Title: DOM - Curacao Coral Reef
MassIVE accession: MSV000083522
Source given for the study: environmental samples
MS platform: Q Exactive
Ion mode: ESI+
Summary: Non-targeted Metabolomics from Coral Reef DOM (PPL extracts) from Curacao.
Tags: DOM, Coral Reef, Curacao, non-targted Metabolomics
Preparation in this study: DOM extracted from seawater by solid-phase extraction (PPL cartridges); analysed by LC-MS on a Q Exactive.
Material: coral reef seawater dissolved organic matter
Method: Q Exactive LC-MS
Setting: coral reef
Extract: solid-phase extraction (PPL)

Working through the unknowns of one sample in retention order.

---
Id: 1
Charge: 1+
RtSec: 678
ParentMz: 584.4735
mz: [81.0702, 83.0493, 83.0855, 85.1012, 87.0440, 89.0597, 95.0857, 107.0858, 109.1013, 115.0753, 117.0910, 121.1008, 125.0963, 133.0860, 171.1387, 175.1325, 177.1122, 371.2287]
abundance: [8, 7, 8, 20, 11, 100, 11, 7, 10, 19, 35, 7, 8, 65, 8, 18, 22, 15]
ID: [M+NH4]+ of C30H62O9; a weak lead is CCCCCCCCCCCCCCOCCOCCOCCOCCOCCOCCOCCOCCO or something close to it. Likely class: Organooxygen compounds.
Candidates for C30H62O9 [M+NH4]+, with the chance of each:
CCCCCCCCCCCCCCOCCOCCOCCOCCOCCOCCOCCOCCO (0.59)
none of these (0.41)
Annotated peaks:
371.2287 C16H35O9+
177.1122 C8H17O4+
175.1325 C9H19O3+
171.1387 C10H19O2+
133.0860 C6H13O3+
125.0963 C8H13O+
121.1008 C9H13+
117.0910 C6H13O2+
115.0753 C6H11O2+
109.1013 C8H13+
107.0858 C8H11+
95.0857 C7H11+
89.0597 C4H9O2+
87.0440 C4H7O2+
85.1012 C6H13+
83.0855 C6H11+
83.0493 C5H7O+
81.0702 C6H9+

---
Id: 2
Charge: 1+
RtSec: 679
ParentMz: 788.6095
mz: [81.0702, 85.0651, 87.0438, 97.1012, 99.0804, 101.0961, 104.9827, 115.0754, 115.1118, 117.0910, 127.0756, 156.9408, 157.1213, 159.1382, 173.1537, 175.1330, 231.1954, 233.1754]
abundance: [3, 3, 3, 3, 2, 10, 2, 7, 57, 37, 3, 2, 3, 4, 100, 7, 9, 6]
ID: Ion C40H86NO13+, likely [M+NH4]+ of C40H82O13; structure open. Likely class: Organooxygen compounds.
Candidates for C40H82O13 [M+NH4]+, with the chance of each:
CCCCOCC(C)OCC(C)OCC(C)OCC(C)OCC(C)OCC(C)OCC(C)OCC(C)OCC(C)OCC(C)OCC(C)OCC(C)O (0.49)
CCCCOC(C)COC(C)COC(C)COC(C)COC(C)COC(C)COC(C)COC(C)COC(C)COC(C)COC(C)COC(C)CO (0.15)
none of these (0.36)
Annotated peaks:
233.1754 C12H25O4+
231.1954 C13H27O3+
175.1330 C9H19O3+
173.1537 C10H21O2+
117.0910 C6H13O2+
115.1118 C7H15O+
115.0754 C6H11O2+
101.0961 C6H13O+

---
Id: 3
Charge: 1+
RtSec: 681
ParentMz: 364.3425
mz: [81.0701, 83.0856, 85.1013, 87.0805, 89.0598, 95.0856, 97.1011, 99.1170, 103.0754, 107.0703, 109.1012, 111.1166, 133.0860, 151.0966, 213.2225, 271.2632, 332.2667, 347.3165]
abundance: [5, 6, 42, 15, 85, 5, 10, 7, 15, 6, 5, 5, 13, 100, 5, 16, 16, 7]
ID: [M+NH4]+ of C20H42O4; a weak lead is 2-[2-(2-tetradecoxyethoxy)ethoxy]ethanol, CCCCCCCCCCCCCCOCCOCCOCCO or something close to it. Likely class: Organooxygen compounds.
Candidates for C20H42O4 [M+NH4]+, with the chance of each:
2-[2-(2-tetradecoxyethoxy)ethoxy]ethanol, CCCCCCCCCCCCCCOCCOCCOCCO (0.58)
none of these (0.42)
Annotated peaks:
347.3165 C20H43O4+ (NH3 lost)
271.2632 C17H35O2+ (C3H11NO2 lost)
151.0966 C6H15O4+
111.1166 C8H15+
109.1012 C8H13+
107.0703 C4H11O3+
103.0754 C5H11O2+
99.1170 C7H15+
97.1011 C7H13+
95.0856 C7H11+
87.0805 C5H11O+
85.1013 C6H13+
83.0856 C6H11+
81.0701 C6H9+

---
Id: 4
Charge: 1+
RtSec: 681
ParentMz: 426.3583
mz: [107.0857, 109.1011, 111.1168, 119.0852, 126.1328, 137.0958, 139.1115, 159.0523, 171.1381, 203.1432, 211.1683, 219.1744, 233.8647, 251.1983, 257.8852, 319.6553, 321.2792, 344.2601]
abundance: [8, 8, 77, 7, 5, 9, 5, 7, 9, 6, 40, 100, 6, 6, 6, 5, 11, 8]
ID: Best ion formula, uncertain: C25H48NO4+.
Annotated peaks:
321.2792 C21H37O2+
219.1744 C15H23O+
211.1683 C13H23O2+
203.1432 C14H19O+
171.1381 C10H19O2+
139.1115 C9H15O+
137.0958 C9H13O+
119.0852 C9H11+
111.1168 C8H15+
109.1011 C8H13+
107.0857 C8H11+

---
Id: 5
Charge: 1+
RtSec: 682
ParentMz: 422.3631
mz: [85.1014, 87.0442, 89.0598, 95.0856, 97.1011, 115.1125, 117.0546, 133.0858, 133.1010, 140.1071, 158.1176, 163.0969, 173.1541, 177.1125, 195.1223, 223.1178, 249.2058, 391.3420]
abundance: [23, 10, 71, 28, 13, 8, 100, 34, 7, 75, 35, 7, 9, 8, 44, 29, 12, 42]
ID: Ion C26H48NO3+, likely [M+H]+ of C26H47NO3; structure open.
Annotated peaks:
173.1541 C10H21O2+
158.1176 C8H16NO2+
140.1071 C8H14NO+
133.1010 C10H13+
117.0546 C5H9O3+
115.1125 C7H15O+
97.1011 C7H13+
95.0856 C7H11+
87.0442 C4H7O2+
85.1014 C6H13+

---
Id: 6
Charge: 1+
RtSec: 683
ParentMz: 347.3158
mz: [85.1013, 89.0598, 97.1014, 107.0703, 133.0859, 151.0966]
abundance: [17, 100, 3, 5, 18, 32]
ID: Likely 2-[2-(2-tetradecoxyethoxy)ethoxy]ethanol, CCCCCCCCCCCCCCOCCOCCOCCO or a close isomer (C20H42O4, [M+H]+). Likely class: Organooxygen compounds.
Candidates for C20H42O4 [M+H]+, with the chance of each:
2-[2-(2-tetradecoxyethoxy)ethoxy]ethanol, CCCCCCCCCCCCCCOCCOCCOCCO (0.72)
none of these (0.28)
Annotated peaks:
151.0966 C6H15O4+
107.0703 C4H11O3+
85.1013 C6H13+

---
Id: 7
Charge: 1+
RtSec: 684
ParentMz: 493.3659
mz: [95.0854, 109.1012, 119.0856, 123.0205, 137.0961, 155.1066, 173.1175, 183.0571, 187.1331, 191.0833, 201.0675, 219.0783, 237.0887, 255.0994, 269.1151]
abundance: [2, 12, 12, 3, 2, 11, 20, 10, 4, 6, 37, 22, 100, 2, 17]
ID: Formula candidates: C26H54O6P+, score 0.50. Small ions: 173.1175 C9H17O3+, 155.1066 C9H15O2+, 119.0856 C9H11+, 109.1012 C8H13+.

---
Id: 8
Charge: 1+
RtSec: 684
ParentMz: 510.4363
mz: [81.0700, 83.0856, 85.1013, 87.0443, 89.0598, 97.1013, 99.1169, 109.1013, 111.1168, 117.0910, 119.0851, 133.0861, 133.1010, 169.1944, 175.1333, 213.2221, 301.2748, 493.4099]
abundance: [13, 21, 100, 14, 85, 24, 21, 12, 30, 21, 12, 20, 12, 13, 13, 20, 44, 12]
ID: [M+NH4]+ of C27H56O7; a weak lead is CCCCCCCCCCCCCCCOCCOCCOCCOCCOCCOCCO or something close to it. Likely class: Organooxygen compounds.
Annotated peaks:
493.4099 C27H57O7+ (NH3 lost)
213.2221 C14H29O+
175.1333 C9H19O3+
169.1944 C12H25+
133.1010 C10H13+
119.0851 C9H11+
117.0910 C6H13O2+
111.1168 C8H15+
109.1013 C8H13+
99.1169 C7H15+
97.1013 C7H13+
87.0443 C4H7O2+
85.1013 C6H13+
83.0856 C6H11+
81.0700 C6H9+

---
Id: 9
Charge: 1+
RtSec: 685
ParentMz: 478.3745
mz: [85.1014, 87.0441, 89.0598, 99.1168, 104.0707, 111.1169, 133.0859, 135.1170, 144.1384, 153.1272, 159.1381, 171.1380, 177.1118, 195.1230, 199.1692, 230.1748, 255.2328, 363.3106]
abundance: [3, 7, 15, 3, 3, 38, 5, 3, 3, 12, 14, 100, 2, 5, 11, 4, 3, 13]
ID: Ion C25H52NO7+, likely [M+NH4]+ of C25H48O7; structure open. This scan alone may not settle the call.
Annotated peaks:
363.3106 C20H43O5+
230.1748 C12H24NO3+
199.1692 C12H23O2+
195.1230 C8H19O5+
171.1380 C10H19O2+
159.1381 C9H19O2+
153.1272 C10H17O+
111.1169 C8H15+
87.0441 C4H7O2+

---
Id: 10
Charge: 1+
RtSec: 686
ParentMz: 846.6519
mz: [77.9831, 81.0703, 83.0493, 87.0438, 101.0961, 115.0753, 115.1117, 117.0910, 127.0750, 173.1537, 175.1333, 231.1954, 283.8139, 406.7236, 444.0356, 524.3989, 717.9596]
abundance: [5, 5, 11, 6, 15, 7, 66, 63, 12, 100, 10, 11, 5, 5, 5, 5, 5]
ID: Ion C43H92NO14+, likely [M+NH4]+ of C43H88O14; structure open. Likely class: Organooxygen compounds.
Candidates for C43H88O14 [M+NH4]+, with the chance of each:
CCCCOCC(C)OCC(C)OCC(C)OCC(C)OCC(C)OCC(C)OCC(C)OCC(C)OCC(C)OCC(C)OCC(C)OCC(C)OCC(C)O (in silico) (0.17)
CCCCOC(C)COC(C)COC(C)COC(C)COC(C)COC(C)COC(C)COC(C)COC(C)COC(C)COC(C)COC(C)COC(C)CO (0.09)
none of these (0.74)
Annotated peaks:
231.1954 C13H27O3+
175.1333 C9H19O3+
173.1537 C10H21O2+
127.0750 C7H11O2+
117.0910 C6H13O2+
115.1117 C7H15O+
115.0753 C6H11O2+
101.0961 C6H13O+
87.0438 C4H7O2+
83.0493 C5H7O+
81.0703 C6H9+

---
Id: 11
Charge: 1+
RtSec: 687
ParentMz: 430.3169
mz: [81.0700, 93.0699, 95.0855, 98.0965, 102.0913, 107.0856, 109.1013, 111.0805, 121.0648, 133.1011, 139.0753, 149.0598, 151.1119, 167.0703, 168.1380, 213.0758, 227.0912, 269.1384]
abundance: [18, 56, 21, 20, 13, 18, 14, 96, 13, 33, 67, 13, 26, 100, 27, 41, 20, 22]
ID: Best ion formula, uncertain: C23H44NO6+.
Annotated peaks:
227.0912 C11H15O5+
213.0758 C10H13O5+
168.1380 C10H18NO+
167.0703 C9H11O3+
151.1119 C10H15O+
149.0598 C9H9O2+
139.0753 C8H11O2+
133.1011 C10H13+
121.0648 C8H9O+
111.0805 C7H11O+
109.1013 C8H13+
107.0856 C8H11+
102.0913 C5H12NO+
98.0965 C6H12N+
95.0855 C7H11+
93.0699 C7H9+
81.0700 C6H9+

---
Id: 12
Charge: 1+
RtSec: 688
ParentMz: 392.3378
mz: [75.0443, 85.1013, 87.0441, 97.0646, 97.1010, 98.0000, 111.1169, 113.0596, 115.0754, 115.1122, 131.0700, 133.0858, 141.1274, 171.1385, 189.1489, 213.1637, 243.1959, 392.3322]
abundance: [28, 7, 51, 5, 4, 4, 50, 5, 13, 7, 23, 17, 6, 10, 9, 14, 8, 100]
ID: Formula candidates: C21H46NO5+, score 0.84. If C21H46NO5+: peaks explained: 213.1637 C16H21+, 189.1489 C10H21O3+, 171.1385 C10H19O2+, 141.1274 C9H17O+, 131.0700 C6H11O3+, 115.1122 C7H15O+, 115.0754 C6H11O2+, 113.0596 C6H9O2+, 111.1169 C8H15+, 97.1010 C7H13+, 97.0646 C6H9O+, 87.0441 C4H7O2+, 85.1013 C6H13+, 75.0443 C3H7O2+.

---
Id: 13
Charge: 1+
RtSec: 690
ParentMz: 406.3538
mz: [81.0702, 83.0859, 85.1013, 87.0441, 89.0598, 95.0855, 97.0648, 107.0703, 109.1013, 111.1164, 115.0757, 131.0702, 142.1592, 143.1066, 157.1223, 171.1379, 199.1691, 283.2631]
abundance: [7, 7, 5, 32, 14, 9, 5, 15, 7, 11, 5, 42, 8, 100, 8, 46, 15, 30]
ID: Formula candidates: C22H48NO5+, score 0.68. If C22H48NO5+: fragments: 199.1691 C12H23O2+, 171.1379 C10H19O2+, 157.1223 C9H17O2+, 143.1066 C8H15O2+, 131.0702 C6H11O3+, 115.0757 C6H11O2+, 111.1164 C8H15+, 109.1013 C8H13+, 107.0703 C4H11O3+, 97.0648 C6H9O+, 95.0855 C7H11+, 87.0441 C4H7O2+, 85.1013 C6H13+, 83.0859 C6H11+, 81.0702 C6H9+.

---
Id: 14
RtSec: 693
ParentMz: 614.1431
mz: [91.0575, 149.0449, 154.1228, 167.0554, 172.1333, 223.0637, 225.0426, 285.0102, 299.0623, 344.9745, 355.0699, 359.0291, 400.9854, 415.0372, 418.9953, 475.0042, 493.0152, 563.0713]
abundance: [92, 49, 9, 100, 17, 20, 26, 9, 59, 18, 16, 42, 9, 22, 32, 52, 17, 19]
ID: Likely siloxane background ion.

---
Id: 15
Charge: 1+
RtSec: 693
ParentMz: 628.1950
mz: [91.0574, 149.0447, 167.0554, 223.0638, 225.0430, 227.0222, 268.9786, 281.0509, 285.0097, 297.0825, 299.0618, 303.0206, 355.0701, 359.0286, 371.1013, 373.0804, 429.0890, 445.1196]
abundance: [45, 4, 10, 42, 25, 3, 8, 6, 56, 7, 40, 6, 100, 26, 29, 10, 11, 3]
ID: Likely siloxane background ion.
